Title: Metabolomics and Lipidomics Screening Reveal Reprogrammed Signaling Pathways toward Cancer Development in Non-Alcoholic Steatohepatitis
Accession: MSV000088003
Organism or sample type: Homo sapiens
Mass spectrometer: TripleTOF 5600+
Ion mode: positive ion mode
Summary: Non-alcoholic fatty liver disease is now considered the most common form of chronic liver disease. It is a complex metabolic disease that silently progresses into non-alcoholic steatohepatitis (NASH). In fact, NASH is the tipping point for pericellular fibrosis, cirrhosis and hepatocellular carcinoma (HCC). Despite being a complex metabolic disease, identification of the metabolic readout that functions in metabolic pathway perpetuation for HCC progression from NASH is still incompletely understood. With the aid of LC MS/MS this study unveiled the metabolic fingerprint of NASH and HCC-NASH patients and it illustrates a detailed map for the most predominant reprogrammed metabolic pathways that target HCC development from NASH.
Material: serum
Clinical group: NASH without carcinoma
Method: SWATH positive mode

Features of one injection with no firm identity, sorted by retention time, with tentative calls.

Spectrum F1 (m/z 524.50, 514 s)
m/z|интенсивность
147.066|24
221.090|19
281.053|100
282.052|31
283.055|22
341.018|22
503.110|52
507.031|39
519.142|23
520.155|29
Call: Reads as siloxane background ion. A better scan would help confirm this.

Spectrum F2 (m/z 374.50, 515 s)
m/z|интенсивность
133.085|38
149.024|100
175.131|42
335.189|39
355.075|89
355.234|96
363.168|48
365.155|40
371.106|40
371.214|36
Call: Reads as siloxane background ion. A better scan would help confirm this.

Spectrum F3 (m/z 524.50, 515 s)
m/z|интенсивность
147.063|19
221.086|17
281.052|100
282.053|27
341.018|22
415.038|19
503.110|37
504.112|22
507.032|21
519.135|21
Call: Reads as siloxane background ion. A better scan would help confirm this.

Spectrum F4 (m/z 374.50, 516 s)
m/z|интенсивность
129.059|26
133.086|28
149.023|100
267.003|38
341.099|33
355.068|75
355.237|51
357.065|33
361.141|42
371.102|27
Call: Reads as siloxane background ion. A better scan would help confirm this.

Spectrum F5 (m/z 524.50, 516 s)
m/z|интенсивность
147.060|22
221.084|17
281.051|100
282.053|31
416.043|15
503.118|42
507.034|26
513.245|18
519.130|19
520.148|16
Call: Reads as siloxane background ion. A better scan would help confirm this.

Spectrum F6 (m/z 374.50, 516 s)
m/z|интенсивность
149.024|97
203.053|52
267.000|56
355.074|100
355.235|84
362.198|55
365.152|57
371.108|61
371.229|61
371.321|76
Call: Reads as siloxane background ion. A better scan would help confirm this.

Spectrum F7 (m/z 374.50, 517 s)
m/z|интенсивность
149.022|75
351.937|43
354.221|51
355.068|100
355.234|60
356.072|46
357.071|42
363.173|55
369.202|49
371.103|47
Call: Reads as siloxane background ion. A better scan would help confirm this.

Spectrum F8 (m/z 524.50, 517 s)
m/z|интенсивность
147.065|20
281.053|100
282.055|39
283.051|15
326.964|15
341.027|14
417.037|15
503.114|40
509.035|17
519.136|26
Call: Reads as siloxane background ion. A better scan would help confirm this.

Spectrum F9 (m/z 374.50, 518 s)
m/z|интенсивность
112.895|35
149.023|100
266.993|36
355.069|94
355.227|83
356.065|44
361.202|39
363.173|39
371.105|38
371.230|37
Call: Reads as siloxane background ion. A better scan would help confirm this.

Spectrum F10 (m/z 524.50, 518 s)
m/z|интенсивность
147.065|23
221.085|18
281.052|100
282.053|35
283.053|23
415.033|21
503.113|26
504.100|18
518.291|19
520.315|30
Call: Reads as siloxane background ion. A better scan would help confirm this.

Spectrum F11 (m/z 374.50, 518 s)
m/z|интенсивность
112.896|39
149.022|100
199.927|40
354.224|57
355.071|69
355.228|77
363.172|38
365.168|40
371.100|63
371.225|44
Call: Reads as siloxane background ion. A better scan would help confirm this.

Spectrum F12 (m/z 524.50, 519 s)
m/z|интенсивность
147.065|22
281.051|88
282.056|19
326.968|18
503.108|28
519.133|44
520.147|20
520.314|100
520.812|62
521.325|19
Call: Reads as siloxane background ion. A better scan would help confirm this.

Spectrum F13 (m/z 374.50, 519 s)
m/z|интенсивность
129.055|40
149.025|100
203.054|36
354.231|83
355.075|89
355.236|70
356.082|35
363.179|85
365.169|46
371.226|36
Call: Reads as siloxane background ion. A better scan would help confirm this.

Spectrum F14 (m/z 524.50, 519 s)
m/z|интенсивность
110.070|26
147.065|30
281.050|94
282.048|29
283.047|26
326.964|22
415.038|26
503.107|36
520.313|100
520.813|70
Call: Reads as siloxane background ion. A better scan would help confirm this.

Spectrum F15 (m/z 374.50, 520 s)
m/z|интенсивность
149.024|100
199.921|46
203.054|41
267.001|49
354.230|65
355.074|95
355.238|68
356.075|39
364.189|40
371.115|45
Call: Reads as siloxane background ion. A better scan would help confirm this.

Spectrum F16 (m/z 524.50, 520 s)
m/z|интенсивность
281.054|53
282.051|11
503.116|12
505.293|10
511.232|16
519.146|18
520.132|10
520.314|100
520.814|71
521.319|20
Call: Reads as siloxane background ion. A better scan would help confirm this.

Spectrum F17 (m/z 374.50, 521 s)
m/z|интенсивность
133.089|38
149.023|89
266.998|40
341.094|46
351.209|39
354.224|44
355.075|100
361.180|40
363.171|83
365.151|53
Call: Reads as siloxane background ion. A better scan would help confirm this.

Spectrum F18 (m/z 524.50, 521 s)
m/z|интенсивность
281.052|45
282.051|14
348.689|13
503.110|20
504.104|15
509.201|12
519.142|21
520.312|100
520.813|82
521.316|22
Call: Reads as siloxane background ion. A better scan would help confirm this.

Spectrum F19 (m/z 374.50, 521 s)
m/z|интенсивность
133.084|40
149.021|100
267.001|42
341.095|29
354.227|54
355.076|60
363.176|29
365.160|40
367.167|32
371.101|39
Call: Reads as siloxane background ion. A better scan would help confirm this.

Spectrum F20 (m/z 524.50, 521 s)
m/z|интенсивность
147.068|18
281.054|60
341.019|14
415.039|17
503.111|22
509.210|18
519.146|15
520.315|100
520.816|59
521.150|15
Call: Reads as siloxane background ion. A better scan would help confirm this.

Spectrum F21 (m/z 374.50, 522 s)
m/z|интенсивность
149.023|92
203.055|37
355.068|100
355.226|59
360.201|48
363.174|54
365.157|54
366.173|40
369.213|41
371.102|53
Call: Reads as siloxane background ion. A better scan would help confirm this.

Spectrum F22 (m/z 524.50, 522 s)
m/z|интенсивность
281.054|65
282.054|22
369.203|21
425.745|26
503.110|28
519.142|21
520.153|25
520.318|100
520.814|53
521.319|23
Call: Reads as siloxane background ion. A better scan would help confirm this.

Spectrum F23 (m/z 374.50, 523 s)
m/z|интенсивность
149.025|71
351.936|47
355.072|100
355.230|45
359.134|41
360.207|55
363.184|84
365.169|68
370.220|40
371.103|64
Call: Reads as siloxane background ion. A better scan would help confirm this.

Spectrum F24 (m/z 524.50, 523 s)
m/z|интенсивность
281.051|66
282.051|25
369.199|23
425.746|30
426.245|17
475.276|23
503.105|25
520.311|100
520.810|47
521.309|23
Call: Reads as siloxane background ion. A better scan would help confirm this.

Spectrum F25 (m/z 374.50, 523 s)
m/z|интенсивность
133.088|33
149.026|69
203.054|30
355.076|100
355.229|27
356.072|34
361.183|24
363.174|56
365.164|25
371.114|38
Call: Reads as siloxane background ion. A better scan would help confirm this.

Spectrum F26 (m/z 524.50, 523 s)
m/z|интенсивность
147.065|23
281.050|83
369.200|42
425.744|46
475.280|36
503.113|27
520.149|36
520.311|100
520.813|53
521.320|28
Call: Reads as siloxane background ion. A better scan would help confirm this.

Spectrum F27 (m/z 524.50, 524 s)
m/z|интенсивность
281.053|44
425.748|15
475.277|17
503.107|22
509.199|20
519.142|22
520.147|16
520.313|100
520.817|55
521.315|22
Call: Reads as siloxane background ion. A better scan would help confirm this.

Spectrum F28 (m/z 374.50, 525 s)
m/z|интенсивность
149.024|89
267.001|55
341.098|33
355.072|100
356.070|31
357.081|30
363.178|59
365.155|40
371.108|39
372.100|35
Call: Reads as siloxane background ion. A better scan would help confirm this.

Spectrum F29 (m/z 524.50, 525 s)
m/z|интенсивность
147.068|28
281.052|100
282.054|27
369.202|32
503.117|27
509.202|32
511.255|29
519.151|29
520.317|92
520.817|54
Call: Reads as siloxane background ion. A better scan would help confirm this.

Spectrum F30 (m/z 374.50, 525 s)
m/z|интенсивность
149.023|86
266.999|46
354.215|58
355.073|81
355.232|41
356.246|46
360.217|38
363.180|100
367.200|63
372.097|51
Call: Reads as siloxane background ion. A better scan would help confirm this.
